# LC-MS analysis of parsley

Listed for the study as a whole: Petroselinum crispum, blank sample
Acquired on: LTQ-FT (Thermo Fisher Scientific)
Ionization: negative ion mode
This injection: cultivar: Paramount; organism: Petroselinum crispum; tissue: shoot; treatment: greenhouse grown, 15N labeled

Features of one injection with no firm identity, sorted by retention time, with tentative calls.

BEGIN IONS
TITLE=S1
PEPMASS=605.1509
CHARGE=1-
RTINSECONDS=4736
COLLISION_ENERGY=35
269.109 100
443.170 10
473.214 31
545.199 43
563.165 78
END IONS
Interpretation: Tentative composition C28H29O15-. A better scan would help confirm this. Much of the strong signal is not assigned to this ion.

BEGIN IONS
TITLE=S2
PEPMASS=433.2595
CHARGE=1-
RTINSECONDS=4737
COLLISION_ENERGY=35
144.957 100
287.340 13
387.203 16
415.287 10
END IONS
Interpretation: Tentative composition C25H37O6-. A better scan would help confirm this. Much of the strong signal is not assigned to this ion.

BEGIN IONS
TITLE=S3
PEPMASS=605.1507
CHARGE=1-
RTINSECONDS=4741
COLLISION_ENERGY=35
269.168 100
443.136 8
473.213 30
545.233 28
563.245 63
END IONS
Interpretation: Tentative composition C28H29O15-. A better scan would help confirm this. Much of the strong signal is not assigned to this ion.

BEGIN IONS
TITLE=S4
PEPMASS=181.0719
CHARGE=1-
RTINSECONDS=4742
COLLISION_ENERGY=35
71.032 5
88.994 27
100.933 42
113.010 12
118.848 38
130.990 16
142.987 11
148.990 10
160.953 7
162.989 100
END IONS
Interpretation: Tentative composition C6H13O6-. Much of the strong signal is not assigned to this ion.

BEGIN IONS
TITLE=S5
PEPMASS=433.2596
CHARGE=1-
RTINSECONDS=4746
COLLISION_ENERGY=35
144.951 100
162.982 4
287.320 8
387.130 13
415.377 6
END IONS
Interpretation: Tentative composition C25H37O6-. A better scan would help confirm this. Much of the strong signal is not assigned to this ion.

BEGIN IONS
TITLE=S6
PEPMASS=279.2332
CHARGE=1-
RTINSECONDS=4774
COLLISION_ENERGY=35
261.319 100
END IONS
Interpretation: Tentative composition C18H31O2-. A better scan would help confirm this. Much of the strong signal is not assigned to this ion.

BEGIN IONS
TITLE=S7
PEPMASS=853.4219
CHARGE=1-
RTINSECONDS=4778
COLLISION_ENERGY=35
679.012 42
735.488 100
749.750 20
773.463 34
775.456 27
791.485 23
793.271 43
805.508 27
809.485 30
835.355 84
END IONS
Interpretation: Tentative composition C43H65O17-. A better scan would help confirm this. Much of the strong signal is not assigned to this ion.

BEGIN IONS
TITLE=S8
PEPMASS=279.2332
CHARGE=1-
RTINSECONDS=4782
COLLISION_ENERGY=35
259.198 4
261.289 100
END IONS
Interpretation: Tentative composition C18H31O2-. Much of the strong signal is not assigned to this ion.

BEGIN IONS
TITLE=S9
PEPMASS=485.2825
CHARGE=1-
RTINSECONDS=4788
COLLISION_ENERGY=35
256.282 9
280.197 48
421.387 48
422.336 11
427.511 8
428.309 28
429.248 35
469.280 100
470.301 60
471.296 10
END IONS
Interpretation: Tentative composition C29H42O4P-. A better scan would help confirm this. Much of the strong signal is not assigned to this ion.

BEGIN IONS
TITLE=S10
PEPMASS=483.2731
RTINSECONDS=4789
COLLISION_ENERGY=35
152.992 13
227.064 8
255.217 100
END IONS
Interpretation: Tentative composition C22H44O9P-. A better scan would help confirm this. Much of the strong signal is not assigned to this ion.

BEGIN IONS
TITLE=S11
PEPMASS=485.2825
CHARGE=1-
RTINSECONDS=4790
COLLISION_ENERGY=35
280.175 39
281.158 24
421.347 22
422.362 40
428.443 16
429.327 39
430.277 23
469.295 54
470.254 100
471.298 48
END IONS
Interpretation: Tentative composition C29H42O4P-. A better scan would help confirm this. Much of the strong signal is not assigned to this ion.

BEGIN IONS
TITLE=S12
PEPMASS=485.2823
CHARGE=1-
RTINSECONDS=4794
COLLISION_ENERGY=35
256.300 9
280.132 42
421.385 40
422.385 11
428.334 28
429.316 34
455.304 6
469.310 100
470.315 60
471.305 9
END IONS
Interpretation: Tentative composition C29H42O4P-. A better scan would help confirm this. Much of the strong signal is not assigned to this ion.

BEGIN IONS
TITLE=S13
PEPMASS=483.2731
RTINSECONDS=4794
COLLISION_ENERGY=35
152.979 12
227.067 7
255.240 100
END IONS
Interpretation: Tentative composition C22H44O9P-. A better scan would help confirm this. Much of the strong signal is not assigned to this ion.

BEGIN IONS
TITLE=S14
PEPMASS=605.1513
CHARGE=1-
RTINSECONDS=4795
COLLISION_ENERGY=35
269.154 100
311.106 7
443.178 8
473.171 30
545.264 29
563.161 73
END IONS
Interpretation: Ion formula C28H29O15-; adduct and structure open. A better scan would help confirm this. Much of the strong signal is not assigned to this ion.

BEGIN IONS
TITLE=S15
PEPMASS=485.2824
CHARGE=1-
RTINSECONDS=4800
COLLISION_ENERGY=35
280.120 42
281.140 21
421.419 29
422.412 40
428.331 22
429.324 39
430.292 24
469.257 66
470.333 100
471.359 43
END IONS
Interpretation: Tentative composition C29H42O4P-. A better scan would help confirm this. Much of the strong signal is not assigned to this ion.

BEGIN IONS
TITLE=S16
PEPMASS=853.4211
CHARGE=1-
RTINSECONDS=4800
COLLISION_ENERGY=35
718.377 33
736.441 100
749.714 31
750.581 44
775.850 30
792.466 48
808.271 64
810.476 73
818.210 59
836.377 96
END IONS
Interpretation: Tentative composition C43H65O17-. Much of the strong signal is not assigned to this ion.

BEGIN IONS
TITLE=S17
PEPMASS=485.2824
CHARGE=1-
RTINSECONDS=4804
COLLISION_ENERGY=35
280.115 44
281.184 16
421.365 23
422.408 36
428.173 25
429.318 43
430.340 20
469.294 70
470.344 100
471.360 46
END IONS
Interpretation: Tentative composition C29H42O4P-. A better scan would help confirm this. Much of the strong signal is not assigned to this ion.

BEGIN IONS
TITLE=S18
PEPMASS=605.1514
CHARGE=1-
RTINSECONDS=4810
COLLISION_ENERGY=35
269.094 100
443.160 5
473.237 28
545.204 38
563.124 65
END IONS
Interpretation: Tentative composition C28H29O15-. A better scan would help confirm this. Much of the strong signal is not assigned to this ion.

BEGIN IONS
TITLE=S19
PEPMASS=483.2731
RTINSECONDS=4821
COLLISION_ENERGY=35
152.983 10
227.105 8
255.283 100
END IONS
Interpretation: Tentative composition C22H44O9P-. Much of the strong signal is not assigned to this ion.

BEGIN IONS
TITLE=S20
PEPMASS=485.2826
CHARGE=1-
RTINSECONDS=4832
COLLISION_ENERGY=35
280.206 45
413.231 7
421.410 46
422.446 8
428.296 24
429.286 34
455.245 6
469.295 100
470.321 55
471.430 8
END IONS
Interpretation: Tentative composition C29H42O4P-. Much of the strong signal is not assigned to this ion.

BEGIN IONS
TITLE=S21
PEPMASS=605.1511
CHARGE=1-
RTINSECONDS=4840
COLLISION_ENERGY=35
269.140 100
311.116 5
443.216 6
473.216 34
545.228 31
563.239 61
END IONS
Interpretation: Tentative composition C28H29O15-. A better scan would help confirm this. Much of the strong signal is not assigned to this ion.

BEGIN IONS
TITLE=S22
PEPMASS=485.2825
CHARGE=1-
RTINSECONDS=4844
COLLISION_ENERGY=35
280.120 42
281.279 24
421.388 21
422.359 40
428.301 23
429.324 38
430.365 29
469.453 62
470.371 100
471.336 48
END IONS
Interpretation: Tentative composition C29H42O4P-. Much of the strong signal is not assigned to this ion.

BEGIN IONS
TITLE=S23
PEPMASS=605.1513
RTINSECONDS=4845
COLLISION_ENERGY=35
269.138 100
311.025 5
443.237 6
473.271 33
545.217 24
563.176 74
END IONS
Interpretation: Tentative composition C28H29O15-. A better scan would help confirm this. Much of the strong signal is not assigned to this ion.

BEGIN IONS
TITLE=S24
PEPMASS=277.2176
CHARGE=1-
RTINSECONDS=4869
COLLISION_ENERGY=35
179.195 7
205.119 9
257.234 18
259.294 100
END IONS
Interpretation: Ion formula C18H29O2-; adduct and structure open. A better scan would help confirm this. Much of the strong signal is not assigned to this ion.

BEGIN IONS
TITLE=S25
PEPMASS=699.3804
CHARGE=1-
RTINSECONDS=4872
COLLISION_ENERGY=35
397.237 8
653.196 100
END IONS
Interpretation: Tentative composition C32H59O16-. Another ion of the same compound would help confirm this. Much of the strong signal is not assigned to this ion.

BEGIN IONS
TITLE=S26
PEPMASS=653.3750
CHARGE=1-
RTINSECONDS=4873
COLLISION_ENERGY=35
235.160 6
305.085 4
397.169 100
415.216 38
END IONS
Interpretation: Tentative composition C31H57O14-. A better scan would help confirm this.

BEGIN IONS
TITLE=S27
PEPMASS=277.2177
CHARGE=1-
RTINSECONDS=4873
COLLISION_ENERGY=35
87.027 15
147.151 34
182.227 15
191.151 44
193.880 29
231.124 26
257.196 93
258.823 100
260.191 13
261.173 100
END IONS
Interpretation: Tentative composition C18H29O2-. A better scan would help confirm this. Much of the strong signal is not assigned to this ion.

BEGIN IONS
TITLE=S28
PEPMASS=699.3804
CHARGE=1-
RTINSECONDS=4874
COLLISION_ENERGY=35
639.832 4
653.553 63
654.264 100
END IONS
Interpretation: Tentative composition C32H59O16-. Another ion of the same compound would help confirm this. Much of the strong signal is not assigned to this ion.

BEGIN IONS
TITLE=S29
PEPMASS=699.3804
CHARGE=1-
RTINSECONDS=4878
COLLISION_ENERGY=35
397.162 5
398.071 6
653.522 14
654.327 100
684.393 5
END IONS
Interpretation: Tentative composition C32H59O16-. Another ion of the same compound would help confirm this. Much of the strong signal is not assigned to this ion.

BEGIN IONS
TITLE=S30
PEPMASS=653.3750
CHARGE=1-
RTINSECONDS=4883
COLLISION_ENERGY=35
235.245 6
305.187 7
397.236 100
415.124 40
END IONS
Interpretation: Tentative composition C31H57O14-. A better scan would help confirm this. Much of the strong signal is not assigned to this ion.
